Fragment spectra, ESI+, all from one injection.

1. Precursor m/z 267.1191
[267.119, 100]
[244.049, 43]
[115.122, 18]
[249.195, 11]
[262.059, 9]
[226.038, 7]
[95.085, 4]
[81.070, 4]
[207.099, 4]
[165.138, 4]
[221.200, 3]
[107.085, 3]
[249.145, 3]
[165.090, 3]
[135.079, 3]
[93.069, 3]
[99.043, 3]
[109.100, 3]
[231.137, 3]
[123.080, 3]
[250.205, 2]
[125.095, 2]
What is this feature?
Ion formula probably C12H20NaO5+. A better scan would help confirm this. Elutes at 6.3 min.

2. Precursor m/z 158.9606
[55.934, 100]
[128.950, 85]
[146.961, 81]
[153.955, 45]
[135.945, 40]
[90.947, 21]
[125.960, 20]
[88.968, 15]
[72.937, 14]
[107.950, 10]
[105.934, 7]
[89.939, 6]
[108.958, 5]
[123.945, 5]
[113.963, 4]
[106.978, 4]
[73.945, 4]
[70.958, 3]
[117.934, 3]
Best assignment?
Reads as inorganic or metal-containing ion. (p = 0.80). Elutes at 6.3 min.

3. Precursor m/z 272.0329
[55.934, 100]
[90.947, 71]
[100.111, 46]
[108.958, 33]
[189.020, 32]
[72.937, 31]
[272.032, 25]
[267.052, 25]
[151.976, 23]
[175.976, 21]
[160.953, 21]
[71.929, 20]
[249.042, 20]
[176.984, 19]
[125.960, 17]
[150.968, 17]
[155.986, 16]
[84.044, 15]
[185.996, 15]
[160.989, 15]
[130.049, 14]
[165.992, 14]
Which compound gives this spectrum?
Reads as inorganic or metal-containing ion. (p = 0.80). Elutes at 6.3 min.

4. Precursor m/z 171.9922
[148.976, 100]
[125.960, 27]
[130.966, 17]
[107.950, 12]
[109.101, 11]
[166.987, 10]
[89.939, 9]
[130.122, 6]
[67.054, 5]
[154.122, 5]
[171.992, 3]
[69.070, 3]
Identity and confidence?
Reads as inorganic or metal-containing ion. (p = 0.80). Elutes at 6.3 min.

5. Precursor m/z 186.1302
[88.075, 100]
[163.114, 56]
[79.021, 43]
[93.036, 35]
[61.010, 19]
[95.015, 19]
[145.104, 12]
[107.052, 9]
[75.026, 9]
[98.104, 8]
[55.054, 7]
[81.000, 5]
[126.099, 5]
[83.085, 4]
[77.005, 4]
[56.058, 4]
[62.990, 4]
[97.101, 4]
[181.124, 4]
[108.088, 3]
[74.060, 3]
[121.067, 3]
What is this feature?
By mass alone: 55.054 C4H7+. No confident formula. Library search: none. Elutes at 6.3 min.

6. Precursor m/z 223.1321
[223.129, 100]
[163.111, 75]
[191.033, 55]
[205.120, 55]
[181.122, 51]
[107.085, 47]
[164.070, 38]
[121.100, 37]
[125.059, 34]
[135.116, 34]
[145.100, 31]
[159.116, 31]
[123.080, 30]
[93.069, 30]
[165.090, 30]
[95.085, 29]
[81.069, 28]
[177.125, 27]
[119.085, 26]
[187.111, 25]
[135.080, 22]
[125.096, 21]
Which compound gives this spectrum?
Neutral losses: 2 H2O to 187.111, C2H2O to 181.122, C2H4O2 to 163.111, CH2O2 + H2O to 159.116. By mass alone: 159.116 C12H15+, 145.100 C11H13+, 135.116 C10H15+, 135.080 C9H11O+, 125.096 C8H13O+, 125.059 C7H9O2+, 123.080 C8H11O+, 121.100 C9H13+, 119.085 C9H11+, 107.085 C8H11+, 95.085 C7H11+, 93.069 C7H9+, 81.069 C6H9+. No confident formula. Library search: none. Elutes at 6.4 min.

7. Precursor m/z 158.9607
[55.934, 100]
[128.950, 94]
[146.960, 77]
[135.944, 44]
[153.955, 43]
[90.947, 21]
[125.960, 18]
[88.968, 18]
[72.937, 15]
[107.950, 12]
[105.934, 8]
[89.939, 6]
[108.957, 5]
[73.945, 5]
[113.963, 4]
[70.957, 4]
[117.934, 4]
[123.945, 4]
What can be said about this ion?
Reads as inorganic or metal-containing ion. (p = 0.80). Elutes at 6.4 min.

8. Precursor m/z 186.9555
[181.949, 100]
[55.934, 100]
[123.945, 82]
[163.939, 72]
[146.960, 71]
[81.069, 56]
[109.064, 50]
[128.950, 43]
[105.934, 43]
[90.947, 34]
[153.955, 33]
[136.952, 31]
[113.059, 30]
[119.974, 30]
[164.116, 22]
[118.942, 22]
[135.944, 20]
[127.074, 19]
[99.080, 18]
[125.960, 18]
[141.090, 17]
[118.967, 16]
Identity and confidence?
Reads as inorganic or metal-containing ion. (p = 0.80). Elutes at 6.4 min.

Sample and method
Source given for the study: environmental samples
Study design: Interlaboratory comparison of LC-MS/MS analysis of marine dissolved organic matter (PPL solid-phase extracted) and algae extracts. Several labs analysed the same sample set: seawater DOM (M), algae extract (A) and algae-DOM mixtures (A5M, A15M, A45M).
Method: laboratory 16
Material: algae extract
Extract: PPL solid-phase extraction
Dataset: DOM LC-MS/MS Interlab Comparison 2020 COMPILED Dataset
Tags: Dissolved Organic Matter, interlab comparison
